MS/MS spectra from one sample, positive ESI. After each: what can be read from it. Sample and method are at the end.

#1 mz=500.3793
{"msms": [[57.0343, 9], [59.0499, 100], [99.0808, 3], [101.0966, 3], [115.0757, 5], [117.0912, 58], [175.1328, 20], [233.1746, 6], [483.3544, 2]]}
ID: Likely PPG (8), CC(O)COC(C)COC(C)COC(C)COC(C)COC(C)COC(C)COC(C)CO (C24H50O9, [M+NH4]+). Class: Organooxygen compounds. Retention time: 6.6 min.
Structure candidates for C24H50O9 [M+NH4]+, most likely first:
  PPG (8), CC(O)COC(C)COC(C)COC(C)COC(C)COC(C)COC(C)COC(C)CO, p=0.72
  CC(O)COC(C)COC(C)COC(C)COCC(C)OCC(C)OCC(C)OCC(C)O, p=0.06
  none of these, p=0.22
Peak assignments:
  m/z 57.0343 C3H5O+
  m/z 59.0499 C3H7O+
  m/z 115.0757 C6H11O2+
  m/z 117.0912 C6H13O2+
  m/z 175.1328 C9H19O3+
  m/z 233.1746 C12H25O4+

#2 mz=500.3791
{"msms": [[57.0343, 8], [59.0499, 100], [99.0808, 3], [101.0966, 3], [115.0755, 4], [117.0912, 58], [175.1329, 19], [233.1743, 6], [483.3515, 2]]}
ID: Likely PPG (8), CC(O)COC(C)COC(C)COC(C)COC(C)COC(C)COC(C)COC(C)CO (C24H50O9, [M+NH4]+). Class: Organooxygen compounds. Retention time: 6.7 min.
Structure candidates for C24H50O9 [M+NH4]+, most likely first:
  PPG (8), CC(O)COC(C)COC(C)COC(C)COC(C)COC(C)COC(C)COC(C)CO, p=0.72
  CC(O)COC(C)COC(C)COC(C)COCC(C)OCC(C)OCC(C)OCC(C)O, p=0.06
  none of these, p=0.22
Peak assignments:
  m/z 57.0343 C3H5O+
  m/z 59.0499 C3H7O+
  m/z 117.0912 C6H13O2+
  m/z 175.1329 C9H19O3+
  m/z 233.1743 C12H25O4+

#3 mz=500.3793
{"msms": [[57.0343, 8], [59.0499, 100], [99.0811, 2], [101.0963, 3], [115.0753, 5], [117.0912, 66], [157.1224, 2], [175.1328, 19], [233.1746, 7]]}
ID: Likely PPG (8), CC(O)COC(C)COC(C)COC(C)COC(C)COC(C)COC(C)COC(C)CO (C24H50O9, [M+NH4]+). Class: Organooxygen compounds. Retention time: 6.7 min.
Structure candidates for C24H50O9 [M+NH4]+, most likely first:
  PPG (8), CC(O)COC(C)COC(C)COC(C)COC(C)COC(C)COC(C)COC(C)CO, p=0.72
  CC(O)COC(C)COC(C)COC(C)COCC(C)OCC(C)OCC(C)OCC(C)O, p=0.06
  none of these, p=0.22
Peak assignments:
  m/z 57.0343 C3H5O+
  m/z 59.0499 C3H7O+
  m/z 115.0753 C6H11O2+
  m/z 117.0912 C6H13O2+
  m/z 175.1328 C9H19O3+
  m/z 233.1746 C12H25O4+

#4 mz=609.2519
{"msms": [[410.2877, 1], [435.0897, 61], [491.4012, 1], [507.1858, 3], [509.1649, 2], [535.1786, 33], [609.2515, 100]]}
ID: Ion formula probably C30H41O13+. This ion alone may not settle the call. Retention time: 6.7 min.

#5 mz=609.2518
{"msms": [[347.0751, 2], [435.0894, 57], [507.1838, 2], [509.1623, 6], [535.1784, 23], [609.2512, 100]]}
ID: Ion formula probably C30H41O13+. This ion alone may not settle the call. Retention time: 6.8 min.

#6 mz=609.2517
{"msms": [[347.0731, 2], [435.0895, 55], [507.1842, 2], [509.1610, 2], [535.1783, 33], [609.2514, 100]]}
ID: Ion formula probably C30H41O13+. This ion alone may not settle the call. Retention time: 6.8 min.

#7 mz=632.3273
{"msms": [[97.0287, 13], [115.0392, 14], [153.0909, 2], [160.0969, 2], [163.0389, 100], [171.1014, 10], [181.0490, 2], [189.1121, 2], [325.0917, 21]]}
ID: Ranked ion formulas (unconfirmed): C30H50NO13+ (score 0.79, explains 90%). If right, neutral C30H46O13, [M+NH4]+. Assuming C30H50NO13+: fragment formulas: 325.0917 C15H17O8+, 171.1014 C9H15O3+, 115.0392 C5H7O3+, 97.0287 C5H5O2+. Retention time: 6.8 min.

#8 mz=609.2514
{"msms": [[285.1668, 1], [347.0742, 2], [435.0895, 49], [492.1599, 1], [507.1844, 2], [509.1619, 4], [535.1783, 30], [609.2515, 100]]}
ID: Ranked ion formulas (unconfirmed): C28H42NaO13+ (score 0.58, explains 100%). If right, neutral C28H42O13, [M+Na]+. Assuming C28H42NaO13+: fragments: 535.1783 C24H32NaO12+, 509.1619 C22H30NaO12+, 435.0895 C18H20NaO11+. Retention time: 6.8 min.

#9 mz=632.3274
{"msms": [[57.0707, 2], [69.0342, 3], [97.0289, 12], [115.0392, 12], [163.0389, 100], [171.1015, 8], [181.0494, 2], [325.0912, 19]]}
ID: Ranked ion formulas (unconfirmed): C30H50NO13+ (score 0.79, explains 87%). If right, neutral C30H46O13, [M+NH4]+. Assuming C30H50NO13+: fragments: 325.0912 C15H17O8+, 171.1015 C9H15O3+, 115.0392 C5H7O3+, 97.0289 C5H5O2+. Retention time: 6.8 min.

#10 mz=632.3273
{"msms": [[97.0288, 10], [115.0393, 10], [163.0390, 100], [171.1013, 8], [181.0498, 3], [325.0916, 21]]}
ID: Ranked ion formulas (unconfirmed): C30H50NO13+ (score 0.81, explains 94%). If right, neutral C30H46O13, [M+NH4]+. Assuming C30H50NO13+: assigned ions: 325.0916 C15H17O8+, 171.1013 C9H15O3+, 115.0393 C5H7O3+, 97.0288 C5H5O2+. Retention time: 6.8 min.

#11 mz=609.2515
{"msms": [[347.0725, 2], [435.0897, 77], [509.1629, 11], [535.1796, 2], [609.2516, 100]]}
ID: Ion formula probably C28H42NaO13+. Retention time: 6.8 min.
Peak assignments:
  m/z 435.0897 C18H20NaO11+
  m/z 509.1629 C22H30NaO12+
  m/z 609.2516 precursor

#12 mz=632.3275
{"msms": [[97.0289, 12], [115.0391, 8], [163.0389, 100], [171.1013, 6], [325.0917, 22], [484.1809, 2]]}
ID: Ranked ion formulas (unconfirmed): C30H50NO13+ (score 0.71, explains 87%). If right, neutral C30H46O13, [M+NH4]+. Assuming C30H50NO13+: main product ions: 325.0917 C15H17O8+, 171.1013 C9H15O3+, 115.0391 C5H7O3+, 97.0289 C5H5O2+. Retention time: 6.9 min.

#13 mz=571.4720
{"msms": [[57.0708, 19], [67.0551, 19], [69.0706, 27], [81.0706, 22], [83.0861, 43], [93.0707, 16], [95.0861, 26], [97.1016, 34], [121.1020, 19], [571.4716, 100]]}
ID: Ion formula probably C37H63O4+. Retention time: 6.9 min.
Peak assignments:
  m/z 57.0708 C4H9+
  m/z 67.0551 C5H7+
  m/z 69.0706 C5H9+
  m/z 81.0706 C6H9+
  m/z 83.0861 C6H11+
  m/z 93.0707 C7H9+
  m/z 95.0861 C7H11+
  m/z 97.1016 C7H13+
  m/z 121.1020 C9H13+
  m/z 571.4716 precursor

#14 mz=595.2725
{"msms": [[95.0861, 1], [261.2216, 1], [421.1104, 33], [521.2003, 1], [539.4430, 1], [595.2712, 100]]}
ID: Ion formula probably C28H44NaO12+. This ion alone may not settle the call. Retention time: 6.9 min.
Peak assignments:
  m/z 421.1104 C18H22NaO10+
  m/z 595.2712 precursor

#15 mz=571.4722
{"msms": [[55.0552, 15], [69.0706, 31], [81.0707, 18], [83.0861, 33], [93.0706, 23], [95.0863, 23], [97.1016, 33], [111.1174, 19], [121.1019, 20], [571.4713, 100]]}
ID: Ion formula probably C37H63O4+. Retention time: 7.0 min.
Peak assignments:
  m/z 55.0552 C4H7+
  m/z 69.0706 C5H9+
  m/z 81.0707 C6H9+
  m/z 83.0861 C6H11+
  m/z 93.0706 C7H9+
  m/z 95.0863 C7H11+
  m/z 97.1016 C7H13+
  m/z 111.1174 C8H15+
  m/z 121.1019 C9H13+
  m/z 571.4713 precursor

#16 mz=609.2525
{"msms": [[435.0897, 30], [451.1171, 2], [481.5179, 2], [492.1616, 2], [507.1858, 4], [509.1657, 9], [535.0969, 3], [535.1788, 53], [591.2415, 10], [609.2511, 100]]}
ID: Ranked ion formulas (unconfirmed): C32H35F2N4O6+ (score 0.25, explains 83%); C29H38N4NaO9+ (score 0.21, explains 79%); C29H36F3N4O7+ (score 0.18, explains 83%). Neutral losses: H2O to 591.2415. Retention time: 7.0 min.

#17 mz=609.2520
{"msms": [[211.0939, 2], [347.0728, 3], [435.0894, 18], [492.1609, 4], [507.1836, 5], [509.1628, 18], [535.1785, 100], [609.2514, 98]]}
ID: Ranked ion formulas (unconfirmed): C28H42NaO13+ (score 0.58, explains 100%). If right, neutral C28H42O13, [M+Na]+. Assuming C28H42NaO13+: fragments: 535.1785 C24H32NaO12+, 509.1628 C22H30NaO12+, 507.1836 C23H32NaO11+, 435.0894 C18H20NaO11+. Retention time: 7.0 min.

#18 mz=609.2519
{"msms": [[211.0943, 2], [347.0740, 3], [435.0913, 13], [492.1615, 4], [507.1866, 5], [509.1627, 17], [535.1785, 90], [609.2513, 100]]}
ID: Ranked ion formulas (unconfirmed): C28H42NaO13+ (score 0.58, explains 100%). If right, neutral C28H42O13, [M+Na]+. Assuming C28H42NaO13+: assigned ions: 535.1785 C24H32NaO12+, 509.1627 C22H30NaO12+, 435.0913 C18H20NaO11+. Retention time: 7.0 min.

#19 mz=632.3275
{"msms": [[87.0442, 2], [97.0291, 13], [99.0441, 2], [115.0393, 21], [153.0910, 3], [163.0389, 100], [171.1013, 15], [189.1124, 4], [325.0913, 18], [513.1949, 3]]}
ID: Ranked ion formulas (unconfirmed): C30H50NO13+ (score 0.73, explains 80%). If right, neutral C30H46O13, [M+NH4]+. Assuming C30H50NO13+: fragment formulas: 325.0913 C15H17O8+, 189.1124 C9H17O4+, 171.1013 C9H15O3+, 115.0393 C5H7O3+, 97.0291 C5H5O2+. Retention time: 7.0 min.

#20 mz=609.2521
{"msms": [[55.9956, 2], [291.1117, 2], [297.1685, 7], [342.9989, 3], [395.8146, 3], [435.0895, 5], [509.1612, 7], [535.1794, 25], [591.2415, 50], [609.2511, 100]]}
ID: Ranked ion formulas (unconfirmed): C28H42NaO13+ (score 0.78, explains 76%). If right, neutral C28H42O13, [M+Na]+. Assuming C28H42NaO13+: fragment formulas: 591.2415 C28H40NaO12+, 535.1794 C24H32NaO12+, 509.1612 C22H30NaO12+, 435.0895 C18H20NaO11+. Neutral losses: H2O to 591.2415. Retention time: 7.0 min.

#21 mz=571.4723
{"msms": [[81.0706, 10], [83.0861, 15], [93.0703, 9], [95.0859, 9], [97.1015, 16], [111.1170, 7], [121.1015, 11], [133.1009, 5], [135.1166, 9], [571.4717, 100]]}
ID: Ion formula probably C37H63O4+. Retention time: 7.0 min.
Peak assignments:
  m/z 81.0706 C6H9+
  m/z 83.0861 C6H11+
  m/z 93.0703 C7H9+
  m/z 95.0859 C7H11+
  m/z 97.1015 C7H13+
  m/z 111.1170 C8H15+
  m/z 121.1015 C9H13+
  m/z 133.1009 C10H13+
  m/z 135.1166 C10H15+
  m/z 571.4717 precursor

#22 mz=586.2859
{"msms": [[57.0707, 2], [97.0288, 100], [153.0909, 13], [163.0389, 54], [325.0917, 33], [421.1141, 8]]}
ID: Ion formula probably C28H44NO12+. Retention time: 7.1 min.
Peak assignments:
  m/z 97.0288 C5H5O2+
  m/z 153.0909 C9H13O2+
  m/z 325.0917 C15H17O8+

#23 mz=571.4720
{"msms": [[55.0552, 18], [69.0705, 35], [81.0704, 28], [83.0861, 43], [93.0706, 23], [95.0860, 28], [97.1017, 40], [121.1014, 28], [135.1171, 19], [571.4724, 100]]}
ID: Ion formula probably C37H63O4+. Retention time: 7.1 min.
Peak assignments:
  m/z 55.0552 C4H7+
  m/z 69.0705 C5H9+
  m/z 81.0704 C6H9+
  m/z 83.0861 C6H11+
  m/z 93.0706 C7H9+
  m/z 95.0860 C7H11+
  m/z 97.1017 C7H13+
  m/z 121.1014 C9H13+
  m/z 135.1171 C10H15+
  m/z 571.4724 precursor

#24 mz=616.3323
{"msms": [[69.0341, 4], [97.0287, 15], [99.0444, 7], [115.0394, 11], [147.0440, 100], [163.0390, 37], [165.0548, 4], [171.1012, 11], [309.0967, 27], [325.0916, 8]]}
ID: Ranked ion formulas (unconfirmed): C30H50NO12+ (score 0.57, explains 90%). Assuming C30H50NO12+: fragment formulas: 325.0916 C15H17O8+, 309.0967 C15H17O7+, 171.1012 C9H15O3+, 147.0440 C9H7O2+, 115.0394 C5H7O3+, 99.0444 C5H7O2+, 97.0287 C5H5O2+. Retention time: 7.1 min.

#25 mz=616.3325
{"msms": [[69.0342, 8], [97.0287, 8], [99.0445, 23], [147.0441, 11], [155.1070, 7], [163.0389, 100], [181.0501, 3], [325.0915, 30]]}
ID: Ranked ion formulas (unconfirmed): C30H50NO12+ (score 0.60, explains 85%). Assuming C30H50NO12+: assigned ions: 325.0915 C15H17O8+, 155.1070 C9H15O2+, 147.0441 C9H7O2+, 99.0445 C5H7O2+, 97.0287 C5H5O2+, 69.0342 C4H5O+. Retention time: 7.1 min.

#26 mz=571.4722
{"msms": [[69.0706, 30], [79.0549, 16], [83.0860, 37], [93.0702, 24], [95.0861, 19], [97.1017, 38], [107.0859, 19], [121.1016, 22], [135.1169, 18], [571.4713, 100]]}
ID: Ion formula probably C37H63O4+. Retention time: 7.1 min.
Peak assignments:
  m/z 69.0706 C5H9+
  m/z 79.0549 C6H7+
  m/z 83.0860 C6H11+
  m/z 93.0702 C7H9+
  m/z 95.0861 C7H11+
  m/z 97.1017 C7H13+
  m/z 107.0859 C8H11+
  m/z 121.1016 C9H13+
  m/z 135.1169 C10H15+
  m/z 571.4713 precursor

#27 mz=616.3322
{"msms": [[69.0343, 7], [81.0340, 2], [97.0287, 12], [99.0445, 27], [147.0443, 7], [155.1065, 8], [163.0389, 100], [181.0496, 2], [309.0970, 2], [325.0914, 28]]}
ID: Low-mass fragments fit 99.0445 C5H7O2+, 97.0287 C5H5O2+, 69.0343 C4H5O+. Retention time: 7.1 min.

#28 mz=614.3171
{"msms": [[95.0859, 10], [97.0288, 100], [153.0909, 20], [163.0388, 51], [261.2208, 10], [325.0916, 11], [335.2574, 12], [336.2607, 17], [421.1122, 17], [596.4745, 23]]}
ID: Ion formula probably C30H48NO12+. Retention time: 7.1 min.
Peak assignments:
  m/z 95.0859 C7H11+
  m/z 97.0288 C5H5O2+
  m/z 153.0909 C9H13O2+
  m/z 261.2208 C18H29O+
  m/z 325.0916 C15H17O8+
  m/z 335.2574 C21H35O3+

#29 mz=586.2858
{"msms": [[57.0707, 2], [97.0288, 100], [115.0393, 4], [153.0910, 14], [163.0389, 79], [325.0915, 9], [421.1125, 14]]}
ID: Ion formula probably C28H44NO12+. Retention time: 7.1 min.
Peak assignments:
  m/z 97.0288 C5H5O2+
  m/z 153.0910 C9H13O2+
  m/z 325.0915 C15H17O8+

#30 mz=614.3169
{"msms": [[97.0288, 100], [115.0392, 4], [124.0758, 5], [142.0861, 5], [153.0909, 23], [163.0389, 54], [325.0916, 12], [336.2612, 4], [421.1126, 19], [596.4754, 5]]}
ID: Ion formula probably C30H48NO12+. Retention time: 7.1 min.
Peak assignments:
  m/z 97.0288 C5H5O2+
  m/z 153.0909 C9H13O2+
  m/z 325.0916 C15H17O8+

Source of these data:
Organism: Dicksonia antarctica
Acquired on: Orbitrap Fusion
Setting: botanical garden, adult live plants
Material: leaf
Study: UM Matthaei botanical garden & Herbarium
